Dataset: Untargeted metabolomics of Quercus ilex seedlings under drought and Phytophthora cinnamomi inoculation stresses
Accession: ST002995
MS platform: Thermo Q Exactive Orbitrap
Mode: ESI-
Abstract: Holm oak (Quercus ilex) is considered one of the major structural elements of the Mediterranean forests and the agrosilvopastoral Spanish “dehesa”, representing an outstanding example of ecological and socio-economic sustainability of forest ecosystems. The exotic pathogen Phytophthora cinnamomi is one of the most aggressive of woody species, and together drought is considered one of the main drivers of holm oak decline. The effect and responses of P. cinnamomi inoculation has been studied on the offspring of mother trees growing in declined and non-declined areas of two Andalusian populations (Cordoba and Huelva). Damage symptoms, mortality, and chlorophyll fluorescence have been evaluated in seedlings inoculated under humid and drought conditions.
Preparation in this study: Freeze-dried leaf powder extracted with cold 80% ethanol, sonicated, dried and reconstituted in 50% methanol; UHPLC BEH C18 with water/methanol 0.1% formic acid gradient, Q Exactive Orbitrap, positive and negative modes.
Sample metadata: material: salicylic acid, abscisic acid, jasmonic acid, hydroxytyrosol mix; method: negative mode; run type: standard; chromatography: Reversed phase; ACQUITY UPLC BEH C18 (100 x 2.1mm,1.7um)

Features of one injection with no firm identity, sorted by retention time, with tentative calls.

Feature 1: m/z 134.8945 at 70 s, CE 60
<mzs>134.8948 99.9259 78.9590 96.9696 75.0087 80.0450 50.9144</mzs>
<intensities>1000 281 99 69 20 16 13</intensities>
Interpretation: Reads as inorganic or metal-containing ion.

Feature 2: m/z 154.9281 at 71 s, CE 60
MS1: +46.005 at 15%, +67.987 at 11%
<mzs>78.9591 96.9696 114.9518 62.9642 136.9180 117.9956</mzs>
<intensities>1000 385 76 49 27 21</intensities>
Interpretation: Reads as inorganic or metal-containing ion.

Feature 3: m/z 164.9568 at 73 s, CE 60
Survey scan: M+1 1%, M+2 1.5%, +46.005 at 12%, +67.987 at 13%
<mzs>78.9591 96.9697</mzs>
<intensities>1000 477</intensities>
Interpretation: Likely formula CH5O6P ([M+Na-2H]-, ion CH3NaO6P-). This ion alone may not settle the call.

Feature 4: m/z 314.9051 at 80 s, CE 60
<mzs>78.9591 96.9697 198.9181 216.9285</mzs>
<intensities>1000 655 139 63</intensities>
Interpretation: Reads as inorganic or metal-containing ion.

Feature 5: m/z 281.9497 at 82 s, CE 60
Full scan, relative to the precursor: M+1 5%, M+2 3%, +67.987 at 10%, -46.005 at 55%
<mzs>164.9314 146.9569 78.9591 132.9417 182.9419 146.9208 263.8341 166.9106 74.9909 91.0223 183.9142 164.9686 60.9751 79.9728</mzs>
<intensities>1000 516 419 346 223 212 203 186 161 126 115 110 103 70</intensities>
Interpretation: Reads as inorganic or metal-containing ion.

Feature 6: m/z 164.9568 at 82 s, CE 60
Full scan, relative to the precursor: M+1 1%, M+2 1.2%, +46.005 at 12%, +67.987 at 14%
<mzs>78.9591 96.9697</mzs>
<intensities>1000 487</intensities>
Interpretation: Likely formula CH5O6P ([M+Na-2H]-, ion CH3NaO6P-). This ion alone may not settle the call.

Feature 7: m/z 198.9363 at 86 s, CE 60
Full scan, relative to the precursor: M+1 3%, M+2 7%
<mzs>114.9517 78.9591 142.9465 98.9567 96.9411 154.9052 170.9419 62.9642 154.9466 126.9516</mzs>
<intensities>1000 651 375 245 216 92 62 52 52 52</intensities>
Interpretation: Reads as inorganic or metal-containing ion.

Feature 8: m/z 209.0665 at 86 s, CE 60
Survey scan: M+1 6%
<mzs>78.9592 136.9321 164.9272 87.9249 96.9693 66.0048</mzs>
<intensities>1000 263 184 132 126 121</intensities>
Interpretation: Reads as inorganic or metal-containing ion.

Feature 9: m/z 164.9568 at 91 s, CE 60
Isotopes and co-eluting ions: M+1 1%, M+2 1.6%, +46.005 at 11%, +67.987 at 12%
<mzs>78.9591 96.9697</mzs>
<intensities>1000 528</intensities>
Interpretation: Likely formula CH5O6P ([M+Na-2H]-, ion CH3NaO6P-). This ion alone may not settle the call.

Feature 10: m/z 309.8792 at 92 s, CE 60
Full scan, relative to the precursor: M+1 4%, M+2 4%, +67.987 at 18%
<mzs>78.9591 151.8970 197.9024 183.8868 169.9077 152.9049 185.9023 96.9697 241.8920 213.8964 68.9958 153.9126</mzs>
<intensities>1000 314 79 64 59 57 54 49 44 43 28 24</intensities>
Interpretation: Reads as inorganic or metal-containing ion.

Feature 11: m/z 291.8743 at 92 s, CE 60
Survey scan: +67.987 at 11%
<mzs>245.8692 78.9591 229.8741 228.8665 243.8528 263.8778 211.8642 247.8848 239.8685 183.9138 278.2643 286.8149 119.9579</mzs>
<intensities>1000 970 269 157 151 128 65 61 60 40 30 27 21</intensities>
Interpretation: Reads as inorganic or metal-containing ion.

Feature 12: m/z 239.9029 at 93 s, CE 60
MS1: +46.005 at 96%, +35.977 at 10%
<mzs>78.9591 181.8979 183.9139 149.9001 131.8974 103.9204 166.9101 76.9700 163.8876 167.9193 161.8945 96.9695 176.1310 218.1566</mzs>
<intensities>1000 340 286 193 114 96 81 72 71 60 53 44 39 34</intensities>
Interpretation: Reads as inorganic or metal-containing ion.

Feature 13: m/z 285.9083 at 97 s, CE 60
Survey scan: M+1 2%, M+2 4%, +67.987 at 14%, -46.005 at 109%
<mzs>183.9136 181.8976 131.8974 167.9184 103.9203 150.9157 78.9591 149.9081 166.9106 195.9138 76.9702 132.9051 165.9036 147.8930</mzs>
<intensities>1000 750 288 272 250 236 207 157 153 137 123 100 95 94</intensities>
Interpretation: Reads as inorganic or metal-containing ion.

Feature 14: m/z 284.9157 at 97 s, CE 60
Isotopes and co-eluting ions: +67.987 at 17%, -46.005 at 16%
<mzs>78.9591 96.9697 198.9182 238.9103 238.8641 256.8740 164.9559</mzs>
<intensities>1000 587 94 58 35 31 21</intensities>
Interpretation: Reads as inorganic or metal-containing ion.

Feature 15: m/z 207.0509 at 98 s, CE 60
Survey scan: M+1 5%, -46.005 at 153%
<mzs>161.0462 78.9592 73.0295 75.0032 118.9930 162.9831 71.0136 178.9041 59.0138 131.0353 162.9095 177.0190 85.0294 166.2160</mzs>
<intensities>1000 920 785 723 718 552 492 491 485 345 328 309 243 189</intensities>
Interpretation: Losses from the precursor: CH2O2 to 161.0462. The ion is C7H11O7-. Some main peaks are unassigned, so the spectrum may be mixed.
